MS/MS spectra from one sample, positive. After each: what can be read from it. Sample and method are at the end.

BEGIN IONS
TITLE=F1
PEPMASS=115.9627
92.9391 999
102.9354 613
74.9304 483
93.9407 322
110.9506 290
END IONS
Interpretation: Reads as inorganic or metal-containing ion. A better scan would help confirm this. Eluted at 372 s.

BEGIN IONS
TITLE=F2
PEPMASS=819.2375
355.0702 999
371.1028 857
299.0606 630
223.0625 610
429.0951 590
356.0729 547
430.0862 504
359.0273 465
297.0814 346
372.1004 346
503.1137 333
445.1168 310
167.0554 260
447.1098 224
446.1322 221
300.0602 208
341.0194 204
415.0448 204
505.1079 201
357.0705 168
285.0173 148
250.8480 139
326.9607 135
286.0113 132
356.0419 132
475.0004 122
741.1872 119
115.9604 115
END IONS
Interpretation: Reads as siloxane background ion. A better scan would help confirm this. Eluted at 386 s.

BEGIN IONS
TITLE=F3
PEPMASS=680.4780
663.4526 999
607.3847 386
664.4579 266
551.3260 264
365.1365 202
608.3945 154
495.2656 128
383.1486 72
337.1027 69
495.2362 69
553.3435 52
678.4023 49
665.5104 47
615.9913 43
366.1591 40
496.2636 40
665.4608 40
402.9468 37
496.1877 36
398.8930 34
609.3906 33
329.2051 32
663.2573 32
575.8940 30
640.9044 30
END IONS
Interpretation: Mass differences fit NH3 to 663.4526. Fragments: 663.4526 C42H64O4P+, 607.3847 C38H56O4P+, 553.3435 C34H50O4P+, 551.3260 C34H48O4P+, 496.2636 C29H39NO4P+, 495.2656 C30H40O4P+. [M+NH4]+ of C42H63O4P, probably Tris(2,4-di-tert-butylphenyl)phosphate, CC(C)(C)c1ccc(OP(=O)(Oc2ccc(C(C)(C)C)cc2C(C)(C)C)Oc2ccc(C(C)(C)C)cc2C(C)(C)C)c(C(C)(C)C)c1. Eluted at 382 s.
Chance of each structure for C42H63O4P [M+NH4]+: Tris(2,4-di-tert-butylphenyl)phosphate, CC(C)(C)c1ccc(OP(=O)(Oc2ccc(C(C)(C)C)cc2C(C)(C)C)Oc2ccc(C(C)(C)C)cc2C(C)(C)C)c(C(C)(C)C)c1 79% | something else 21%

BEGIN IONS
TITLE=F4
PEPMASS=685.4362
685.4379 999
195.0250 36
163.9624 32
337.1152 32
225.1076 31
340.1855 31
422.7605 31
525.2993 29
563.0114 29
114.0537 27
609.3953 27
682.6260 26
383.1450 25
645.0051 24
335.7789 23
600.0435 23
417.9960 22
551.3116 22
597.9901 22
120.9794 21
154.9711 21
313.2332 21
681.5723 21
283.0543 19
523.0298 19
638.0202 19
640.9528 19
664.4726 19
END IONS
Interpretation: Composition C42H63NaO4P+; not identified further. This ion alone may not settle the call. Eluted at 378 s.

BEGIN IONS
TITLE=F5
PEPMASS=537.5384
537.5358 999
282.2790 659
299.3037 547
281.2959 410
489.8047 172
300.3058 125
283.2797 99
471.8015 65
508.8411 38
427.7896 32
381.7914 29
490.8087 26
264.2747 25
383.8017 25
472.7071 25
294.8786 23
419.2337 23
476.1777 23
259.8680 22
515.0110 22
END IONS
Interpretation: Ion formula probably C34H69N2O2+. A better scan would help confirm this. Eluted at 358 s.
Chance of each structure for C34H68N2O2 [M+H]+: N-[2-(hexadecanoylamino)ethyl]hexadecanamide, CCCCCCCCCCCCCCCC(=O)NCCNC(=O)CCCCCCCCCCCCCCC 16% | 2-hexyl-N-[2-(2-hexyldecanoylamino)ethyl]decanamide, CCCCCCCCC(CCCCCC)C(=O)NCCNC(=O)C(CCCCCC)CCCCCCCC 3% | something else 81%

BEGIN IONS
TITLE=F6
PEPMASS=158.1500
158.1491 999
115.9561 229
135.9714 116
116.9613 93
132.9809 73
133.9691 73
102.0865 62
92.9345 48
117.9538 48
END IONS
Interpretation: Reads as inorganic or metal-containing ion. A better scan would help confirm this. Eluted at 376 s.

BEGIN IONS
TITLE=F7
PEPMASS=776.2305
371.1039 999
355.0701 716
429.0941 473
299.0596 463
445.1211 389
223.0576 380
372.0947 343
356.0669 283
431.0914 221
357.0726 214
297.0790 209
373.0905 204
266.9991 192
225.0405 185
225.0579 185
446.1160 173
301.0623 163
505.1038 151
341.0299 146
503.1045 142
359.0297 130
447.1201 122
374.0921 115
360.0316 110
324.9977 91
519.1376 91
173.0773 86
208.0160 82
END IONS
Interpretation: Reads as siloxane background ion. A better scan would help confirm this. Eluted at 385 s.

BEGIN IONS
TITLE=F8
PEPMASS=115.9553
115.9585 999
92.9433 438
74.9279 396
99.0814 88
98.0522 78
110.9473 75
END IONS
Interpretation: Reads as inorganic or metal-containing ion. A better scan would help confirm this. Eluted at 368 s.

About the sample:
Organism or sample type: Homo sapiens
Acquired on: maXis
Study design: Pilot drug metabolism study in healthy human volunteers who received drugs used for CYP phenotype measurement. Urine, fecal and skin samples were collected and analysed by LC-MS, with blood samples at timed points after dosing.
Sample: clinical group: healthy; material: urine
Dataset: DrugMetabolism
